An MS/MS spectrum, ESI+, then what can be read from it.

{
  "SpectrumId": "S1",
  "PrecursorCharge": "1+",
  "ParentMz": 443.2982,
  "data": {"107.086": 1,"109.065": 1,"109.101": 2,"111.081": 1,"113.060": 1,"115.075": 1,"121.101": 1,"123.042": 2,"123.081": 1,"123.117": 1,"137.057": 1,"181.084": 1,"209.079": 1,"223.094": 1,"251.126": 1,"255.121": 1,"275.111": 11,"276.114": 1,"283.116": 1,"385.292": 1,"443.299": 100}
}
Ion formula probably C22H44NaO7+. Another ion of the same compound would help confirm this. Elutes at 470 s.
Peak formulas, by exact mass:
- 107.086 = C8H11+
- 109.065 = C7H9O+
- 109.101 = C8H13+
- 111.081 = C7H11O+
- 113.060 = C6H9O2+
- 115.075 = C6H11O2+
- 121.101 = C9H13+
- 123.042 = C5H8NaO2+
- 123.081 = C8H11O+
- 123.117 = C9H15+
- 137.057 = C6H10NaO2+
- 181.084 = C8H14NaO3+
- 255.121 = C11H20NaO5+
- 275.111 = C10H20NaO7+
- 385.292 = C20H42NaO5+ (loss of C2H2O2)
- 443.299 = C22H44NaO7+ precursor

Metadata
Source: Chitinophaga sp. OK723
Instrument: Q Exactive
Preparation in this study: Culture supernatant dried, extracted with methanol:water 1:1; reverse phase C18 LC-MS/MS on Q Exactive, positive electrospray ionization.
Sample metadata: medium: R2A; strain: Chitinophaga sp. OK723; material: culture supernatant; method: C18 reverse phase, positive mode, Q Exactive; extract: methanol-water (1:1)
Project: Populus trees 153 microbial isolates
